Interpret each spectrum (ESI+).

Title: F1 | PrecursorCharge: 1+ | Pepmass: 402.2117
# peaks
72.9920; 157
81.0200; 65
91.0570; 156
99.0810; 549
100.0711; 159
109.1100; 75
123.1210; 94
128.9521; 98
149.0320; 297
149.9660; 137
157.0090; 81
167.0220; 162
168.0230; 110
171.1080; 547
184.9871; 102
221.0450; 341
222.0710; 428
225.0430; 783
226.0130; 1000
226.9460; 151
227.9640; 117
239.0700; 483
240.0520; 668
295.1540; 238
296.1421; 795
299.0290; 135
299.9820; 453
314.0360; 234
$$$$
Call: Likely siloxane background ion. This scan alone may not settle the call. (p = 0.93). RT 16.5 min.

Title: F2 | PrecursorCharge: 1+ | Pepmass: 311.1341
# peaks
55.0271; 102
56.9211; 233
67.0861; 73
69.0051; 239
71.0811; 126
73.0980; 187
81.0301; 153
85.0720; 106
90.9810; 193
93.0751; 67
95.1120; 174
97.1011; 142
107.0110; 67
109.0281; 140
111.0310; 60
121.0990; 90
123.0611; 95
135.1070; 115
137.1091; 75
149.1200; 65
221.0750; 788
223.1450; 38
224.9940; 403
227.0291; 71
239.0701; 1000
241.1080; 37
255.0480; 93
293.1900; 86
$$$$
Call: No confident match or formula. RT 16.5 min.

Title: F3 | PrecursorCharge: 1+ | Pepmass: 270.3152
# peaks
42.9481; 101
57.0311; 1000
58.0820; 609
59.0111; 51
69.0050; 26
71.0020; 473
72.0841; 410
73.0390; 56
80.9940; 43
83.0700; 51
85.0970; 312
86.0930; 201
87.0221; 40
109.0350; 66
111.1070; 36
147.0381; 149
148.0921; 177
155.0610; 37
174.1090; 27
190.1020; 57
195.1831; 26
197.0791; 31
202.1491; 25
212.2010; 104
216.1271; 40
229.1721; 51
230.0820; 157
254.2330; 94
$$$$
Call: Tentative composition C18H40N+. Some main peaks are unassigned, so the spectrum may be mixed. RT 16.5 min.

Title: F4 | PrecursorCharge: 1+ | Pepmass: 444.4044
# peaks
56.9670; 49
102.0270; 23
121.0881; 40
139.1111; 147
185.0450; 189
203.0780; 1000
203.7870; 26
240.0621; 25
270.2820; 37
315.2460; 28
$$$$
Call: The ion is C26H54NO4+. This scan alone may not settle the call. Some main peaks are unassigned, so the spectrum may be mixed. RT 16.5 min.

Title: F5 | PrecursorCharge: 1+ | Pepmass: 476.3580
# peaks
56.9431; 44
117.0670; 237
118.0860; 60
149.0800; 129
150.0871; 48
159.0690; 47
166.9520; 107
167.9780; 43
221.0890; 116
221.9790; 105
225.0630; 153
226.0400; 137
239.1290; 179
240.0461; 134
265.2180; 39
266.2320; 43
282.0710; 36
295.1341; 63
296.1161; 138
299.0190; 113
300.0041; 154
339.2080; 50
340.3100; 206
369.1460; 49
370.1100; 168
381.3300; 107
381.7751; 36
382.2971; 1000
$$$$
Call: Likely siloxane background ion. This scan alone may not settle the call. (p = 0.93). RT 16.5 min.

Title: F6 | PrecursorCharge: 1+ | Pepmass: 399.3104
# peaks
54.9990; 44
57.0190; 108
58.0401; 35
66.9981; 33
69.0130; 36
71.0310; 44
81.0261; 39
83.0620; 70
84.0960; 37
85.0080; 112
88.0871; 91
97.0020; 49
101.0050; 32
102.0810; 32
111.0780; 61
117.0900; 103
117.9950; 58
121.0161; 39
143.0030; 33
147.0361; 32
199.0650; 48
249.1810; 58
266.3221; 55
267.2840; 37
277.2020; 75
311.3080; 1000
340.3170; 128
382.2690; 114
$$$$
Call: The ion is C23H43O5+. This scan alone may not settle the call. Some main peaks are unassigned, so the spectrum may be mixed. RT 16.5 min.

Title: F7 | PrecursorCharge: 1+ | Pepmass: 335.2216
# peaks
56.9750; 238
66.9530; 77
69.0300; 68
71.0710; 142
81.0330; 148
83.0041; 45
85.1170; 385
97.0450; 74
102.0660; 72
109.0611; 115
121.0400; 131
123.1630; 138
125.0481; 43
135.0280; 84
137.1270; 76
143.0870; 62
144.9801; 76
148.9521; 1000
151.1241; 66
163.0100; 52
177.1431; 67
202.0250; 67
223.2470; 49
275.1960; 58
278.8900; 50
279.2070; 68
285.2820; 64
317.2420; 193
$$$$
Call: Tentative composition C20H31O4+. Some main peaks are unassigned, so the spectrum may be mixed. RT 16.5 min.

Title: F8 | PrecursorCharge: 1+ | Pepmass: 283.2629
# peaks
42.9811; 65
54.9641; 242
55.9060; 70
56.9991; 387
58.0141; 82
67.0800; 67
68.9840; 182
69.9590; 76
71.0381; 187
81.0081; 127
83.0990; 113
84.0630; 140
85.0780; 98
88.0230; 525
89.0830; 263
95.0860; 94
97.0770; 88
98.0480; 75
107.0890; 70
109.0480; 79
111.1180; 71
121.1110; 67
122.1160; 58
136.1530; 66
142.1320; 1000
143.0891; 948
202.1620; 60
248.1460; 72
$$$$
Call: Tentative composition C18H35O2+. Some main peaks are unassigned, so the spectrum may be mixed. RT 16.5 min.

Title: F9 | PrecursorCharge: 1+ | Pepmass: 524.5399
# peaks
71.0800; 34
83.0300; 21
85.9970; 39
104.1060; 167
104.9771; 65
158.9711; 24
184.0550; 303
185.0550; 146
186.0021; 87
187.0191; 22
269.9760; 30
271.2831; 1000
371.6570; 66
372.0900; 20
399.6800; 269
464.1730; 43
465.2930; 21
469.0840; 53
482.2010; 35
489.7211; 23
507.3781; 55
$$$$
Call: Tentative composition C34H70NO2+. This scan alone may not settle the call. Some main peaks are unassigned, so the spectrum may be mixed. RT 16.5 min.

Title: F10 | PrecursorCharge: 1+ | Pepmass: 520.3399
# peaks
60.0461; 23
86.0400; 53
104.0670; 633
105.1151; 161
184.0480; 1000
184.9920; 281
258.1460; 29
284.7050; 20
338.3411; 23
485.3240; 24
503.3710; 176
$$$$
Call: Tentative composition C26H51NO7P+. This scan alone may not settle the call. RT 16.5 min.

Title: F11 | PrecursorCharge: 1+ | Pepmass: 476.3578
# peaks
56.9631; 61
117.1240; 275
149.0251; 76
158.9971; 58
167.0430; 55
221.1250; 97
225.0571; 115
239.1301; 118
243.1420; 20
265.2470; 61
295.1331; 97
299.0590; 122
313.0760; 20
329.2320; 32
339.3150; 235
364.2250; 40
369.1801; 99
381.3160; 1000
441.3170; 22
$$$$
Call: Likely siloxane background ion. This scan alone may not settle the call. (p = 0.93). RT 16.5 min.

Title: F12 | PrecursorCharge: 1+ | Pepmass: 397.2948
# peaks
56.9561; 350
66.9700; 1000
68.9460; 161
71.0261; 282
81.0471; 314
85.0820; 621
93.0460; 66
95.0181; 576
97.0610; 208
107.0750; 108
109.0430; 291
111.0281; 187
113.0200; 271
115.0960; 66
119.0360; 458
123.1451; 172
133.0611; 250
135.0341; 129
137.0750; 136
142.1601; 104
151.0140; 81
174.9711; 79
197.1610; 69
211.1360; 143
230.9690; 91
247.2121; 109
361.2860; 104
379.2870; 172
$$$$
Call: Tentative composition C23H41O5+. This ion alone may not settle the call. Some main peaks are unassigned, so the spectrum may be mixed. RT 16.5 min.

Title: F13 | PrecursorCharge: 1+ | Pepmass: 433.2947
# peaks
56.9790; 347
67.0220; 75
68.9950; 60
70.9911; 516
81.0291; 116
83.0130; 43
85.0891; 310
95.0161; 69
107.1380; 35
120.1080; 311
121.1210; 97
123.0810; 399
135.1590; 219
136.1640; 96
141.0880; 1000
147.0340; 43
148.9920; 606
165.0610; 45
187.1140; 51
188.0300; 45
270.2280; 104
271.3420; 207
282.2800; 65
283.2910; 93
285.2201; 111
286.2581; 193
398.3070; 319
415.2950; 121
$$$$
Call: The ion is C26H41O5+. This scan alone may not settle the call. Some main peaks are unassigned, so the spectrum may be mixed. RT 16.5 min.

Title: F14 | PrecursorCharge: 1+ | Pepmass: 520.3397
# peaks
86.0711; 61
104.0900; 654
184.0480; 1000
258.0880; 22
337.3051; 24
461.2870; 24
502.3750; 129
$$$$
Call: Tentative composition C26H51NO7P+. This scan alone may not settle the call. (p = 0.75). RT 16.5 min.

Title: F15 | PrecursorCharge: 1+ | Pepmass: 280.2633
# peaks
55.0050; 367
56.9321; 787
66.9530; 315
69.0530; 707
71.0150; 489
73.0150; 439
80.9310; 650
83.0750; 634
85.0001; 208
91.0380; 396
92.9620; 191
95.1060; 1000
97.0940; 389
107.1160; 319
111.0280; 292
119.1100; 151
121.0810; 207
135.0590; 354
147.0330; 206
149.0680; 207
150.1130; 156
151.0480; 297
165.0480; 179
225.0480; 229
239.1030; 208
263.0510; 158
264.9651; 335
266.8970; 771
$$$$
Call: Tentative composition C18H34NO+. Some main peaks are unassigned, so the spectrum may be mixed. RT 16.5 min.

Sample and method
Organism or sample type: Homo sapiens
Mass spectrometer: Orbitrap Eclipse
Method: MS/MS in quadrupole linear ion trap
Material: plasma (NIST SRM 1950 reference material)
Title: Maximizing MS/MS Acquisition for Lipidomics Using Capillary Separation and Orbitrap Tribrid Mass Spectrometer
